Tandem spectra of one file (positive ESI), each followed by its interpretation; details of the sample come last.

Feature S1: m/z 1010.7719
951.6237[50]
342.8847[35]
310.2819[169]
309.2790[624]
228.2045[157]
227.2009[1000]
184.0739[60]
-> Tentatively CCCCCCCCC=CCCCCCCCC(=O)OCCOCCOCCOCCOCCOCCOCCOCCOCCOCCOCCOCCOC(=O)CCCCCCCCCCC or a related isomer (C54H104O15, [M+NH4]+). Estimated probability 0.69. Elutes at 17.0 min.
Structure candidates for C54H104O15 [M+NH4]+, most likely first: CCCCCCCCC=CCCCCCCCC(=O)OCCOCCOCCOCCOCCOCCOCCOCCOCCOCCOCCOCCOC(=O)CCCCCCCCCCC 0.69; not listed 0.31
Peak formulas, by exact mass: 309.2790 = C20H37O2+; 227.2009 = C14H27O2+

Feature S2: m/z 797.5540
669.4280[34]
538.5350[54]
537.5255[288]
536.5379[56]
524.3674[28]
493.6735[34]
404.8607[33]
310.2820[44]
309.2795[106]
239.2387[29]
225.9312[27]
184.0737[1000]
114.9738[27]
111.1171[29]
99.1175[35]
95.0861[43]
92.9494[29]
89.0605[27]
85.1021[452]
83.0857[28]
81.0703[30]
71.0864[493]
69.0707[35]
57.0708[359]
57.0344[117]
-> Low-mass fragments fit 85.1021 C6H13+, 71.0864 C5H11+. Elutes at 17.0 min.

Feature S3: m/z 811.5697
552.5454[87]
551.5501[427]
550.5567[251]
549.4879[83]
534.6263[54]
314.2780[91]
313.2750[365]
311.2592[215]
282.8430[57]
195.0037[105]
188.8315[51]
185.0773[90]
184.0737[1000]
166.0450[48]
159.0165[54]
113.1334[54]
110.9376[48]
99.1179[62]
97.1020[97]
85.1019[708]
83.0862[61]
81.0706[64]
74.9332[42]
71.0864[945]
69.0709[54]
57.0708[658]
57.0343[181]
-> Low-mass fragments fit 113.1334 C8H17+, 99.1179 C7H15+, 97.1020 C7H13+, 85.1019 C6H13+, 83.0862 C6H11+, 81.0706 C6H9+, 71.0864 C5H11+, 57.0708 C4H9+, 57.0343 C3H5O+. Elutes at 17.0 min.

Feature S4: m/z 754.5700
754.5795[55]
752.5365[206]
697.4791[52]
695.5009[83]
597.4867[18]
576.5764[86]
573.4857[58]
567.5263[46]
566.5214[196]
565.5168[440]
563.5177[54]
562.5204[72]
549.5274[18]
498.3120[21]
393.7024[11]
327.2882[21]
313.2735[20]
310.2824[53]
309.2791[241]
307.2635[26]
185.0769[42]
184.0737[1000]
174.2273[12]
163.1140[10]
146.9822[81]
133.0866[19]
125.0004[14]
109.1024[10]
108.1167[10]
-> Ranked ion formulas (unconfirmed): C41H82NNaO7P+ 0.31. Elutes at 17.1 min.

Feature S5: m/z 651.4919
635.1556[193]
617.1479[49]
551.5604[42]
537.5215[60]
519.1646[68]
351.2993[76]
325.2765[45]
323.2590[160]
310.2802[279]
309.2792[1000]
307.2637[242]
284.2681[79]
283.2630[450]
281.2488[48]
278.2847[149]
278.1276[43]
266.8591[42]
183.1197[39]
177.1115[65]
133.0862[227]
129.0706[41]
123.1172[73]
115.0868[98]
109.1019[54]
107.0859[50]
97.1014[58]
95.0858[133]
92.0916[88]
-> Low-mass fragments fit 133.0862 C6H13O3+, 123.1172 C9H15+, 115.0868 C5H11N2O+, 109.1019 C8H13+, 97.1014 C7H13+, 95.0858 C7H11+. Elutes at 17.1 min.

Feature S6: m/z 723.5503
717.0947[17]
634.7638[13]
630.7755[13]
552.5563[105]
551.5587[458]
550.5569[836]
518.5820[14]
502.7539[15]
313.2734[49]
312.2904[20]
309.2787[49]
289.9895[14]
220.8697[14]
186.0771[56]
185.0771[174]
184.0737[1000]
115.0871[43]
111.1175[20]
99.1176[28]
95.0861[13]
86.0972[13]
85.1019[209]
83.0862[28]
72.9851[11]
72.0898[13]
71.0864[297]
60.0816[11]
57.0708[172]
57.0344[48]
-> Low-mass fragments fit 85.1019 C6H13+, 71.0864 C5H11+, 57.0708 C4H9+. Elutes at 17.1 min.

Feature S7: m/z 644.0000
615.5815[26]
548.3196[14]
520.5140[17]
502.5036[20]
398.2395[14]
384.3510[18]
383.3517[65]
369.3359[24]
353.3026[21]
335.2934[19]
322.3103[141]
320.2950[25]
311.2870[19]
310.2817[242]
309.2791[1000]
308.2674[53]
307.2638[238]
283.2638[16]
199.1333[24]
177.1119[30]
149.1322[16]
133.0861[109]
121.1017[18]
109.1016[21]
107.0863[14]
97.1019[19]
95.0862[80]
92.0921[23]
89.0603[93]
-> Low-mass fragments fit 95.0862 C7H11+, 89.0603 C4H9O2+. Elutes at 17.2 min.

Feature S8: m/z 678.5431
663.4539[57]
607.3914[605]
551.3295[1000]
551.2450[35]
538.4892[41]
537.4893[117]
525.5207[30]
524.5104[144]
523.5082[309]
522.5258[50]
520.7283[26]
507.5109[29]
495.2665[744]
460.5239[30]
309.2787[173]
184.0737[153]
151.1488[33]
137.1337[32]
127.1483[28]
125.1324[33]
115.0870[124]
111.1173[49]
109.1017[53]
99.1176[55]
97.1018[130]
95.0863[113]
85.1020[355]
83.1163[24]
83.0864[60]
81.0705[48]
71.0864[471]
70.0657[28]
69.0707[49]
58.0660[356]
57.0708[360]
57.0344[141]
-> Low-mass fragments fit 115.0870 C5H11N2O+, 109.1017 C8H13+, 99.1176 C7H15+, 97.1018 C7H13+, 95.0863 C7H11+, 85.1020 C6H13+, 83.0864 C6H11+, 71.0864 C5H11+, 58.0660 C3H8N+, 57.0708 C4H9+, 57.0344 C3H5O+. Elutes at 17.2 min.

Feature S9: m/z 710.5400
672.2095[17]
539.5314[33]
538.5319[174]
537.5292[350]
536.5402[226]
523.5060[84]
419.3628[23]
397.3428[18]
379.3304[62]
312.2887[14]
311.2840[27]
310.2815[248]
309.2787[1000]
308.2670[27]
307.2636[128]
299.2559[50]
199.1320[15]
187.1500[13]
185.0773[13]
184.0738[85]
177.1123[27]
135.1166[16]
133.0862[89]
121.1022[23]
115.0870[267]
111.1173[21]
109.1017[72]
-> Low-mass fragments fit 133.0862 C6H13O3+, 115.0870 C5H11N2O+, 109.1017 C8H13+. Elutes at 17.3 min.

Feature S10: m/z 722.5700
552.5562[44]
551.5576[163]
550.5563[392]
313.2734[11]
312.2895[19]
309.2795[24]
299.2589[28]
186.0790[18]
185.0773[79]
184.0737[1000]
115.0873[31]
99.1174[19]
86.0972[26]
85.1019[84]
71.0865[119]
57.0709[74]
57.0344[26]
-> Tentative composition C39H81NO8P+. Estimated probability 0.54. Elutes at 17.3 min.
Peak formulas, by exact mass: 550.5563 = C36H72NO2+; 184.0737 = C5H15NO4P+; 85.1019 = C6H13+; 71.0865 = C5H11+; 57.0709 = C4H9+

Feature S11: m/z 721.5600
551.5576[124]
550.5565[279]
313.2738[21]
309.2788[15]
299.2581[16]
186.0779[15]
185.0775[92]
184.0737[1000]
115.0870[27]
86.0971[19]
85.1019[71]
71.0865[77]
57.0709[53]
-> Low-mass fragments fit 85.1019 C6H13+, 71.0865 C5H11+. Elutes at 17.4 min.

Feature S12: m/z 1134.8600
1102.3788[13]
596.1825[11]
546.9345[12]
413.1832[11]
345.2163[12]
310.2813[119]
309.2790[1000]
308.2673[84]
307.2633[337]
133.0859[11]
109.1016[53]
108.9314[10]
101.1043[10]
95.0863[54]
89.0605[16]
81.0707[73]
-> Low-mass fragments fit 109.1016 C8H13+, 95.0863 C7H11+, 81.0707 C6H9+. Elutes at 17.4 min.

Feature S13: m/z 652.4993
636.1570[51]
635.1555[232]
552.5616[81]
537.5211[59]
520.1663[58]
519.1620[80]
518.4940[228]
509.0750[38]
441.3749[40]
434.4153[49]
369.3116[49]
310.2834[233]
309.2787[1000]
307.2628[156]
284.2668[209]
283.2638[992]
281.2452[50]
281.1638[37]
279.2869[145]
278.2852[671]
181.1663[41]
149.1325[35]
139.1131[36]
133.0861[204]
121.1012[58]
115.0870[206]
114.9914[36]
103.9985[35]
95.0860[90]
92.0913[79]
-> Tentative composition C34H70NO10+. Estimated probability 0.64. Elutes at 17.4 min.
Peak formulas, by exact mass: 309.2787 = C20H37O2+; 283.2638 = C18H35O2+; 278.2852 = C19H36N+; 121.1012 = C9H13+; 95.0860 = C7H11+

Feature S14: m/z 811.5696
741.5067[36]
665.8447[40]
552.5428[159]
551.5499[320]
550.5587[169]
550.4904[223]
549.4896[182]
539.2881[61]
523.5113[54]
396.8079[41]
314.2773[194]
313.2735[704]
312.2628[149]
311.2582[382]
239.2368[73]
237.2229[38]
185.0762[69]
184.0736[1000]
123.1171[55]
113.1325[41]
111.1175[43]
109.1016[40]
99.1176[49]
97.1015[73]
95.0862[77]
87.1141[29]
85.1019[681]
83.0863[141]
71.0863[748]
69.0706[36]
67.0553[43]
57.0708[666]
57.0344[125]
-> Low-mass fragments fit 123.1171 C9H15+, 97.1015 C7H13+, 95.0862 C7H11+, 85.1019 C6H13+, 83.0863 C6H11+, 71.0863 C5H11+, 57.0708 C4H9+, 57.0344 C3H5O+. Elutes at 17.5 min.

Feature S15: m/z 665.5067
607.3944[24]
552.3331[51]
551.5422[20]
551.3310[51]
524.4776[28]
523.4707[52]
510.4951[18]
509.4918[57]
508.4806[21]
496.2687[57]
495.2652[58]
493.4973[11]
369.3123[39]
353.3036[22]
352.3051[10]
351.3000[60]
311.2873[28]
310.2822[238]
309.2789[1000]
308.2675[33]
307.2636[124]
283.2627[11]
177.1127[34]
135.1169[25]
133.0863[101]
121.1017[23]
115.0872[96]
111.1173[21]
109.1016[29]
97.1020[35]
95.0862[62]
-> Low-mass fragments fit 133.0863 C6H13O3+, 115.0872 C5H11N2O+, 95.0862 C7H11+. Elutes at 17.5 min.

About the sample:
Species: Theonella swinhoei
Instrument: Q Exactive
Preparation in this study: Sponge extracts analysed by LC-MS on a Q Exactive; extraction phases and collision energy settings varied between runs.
This injection: extract: 2-phase extraction
Data set: Theonella swinhoei (white chemotype)
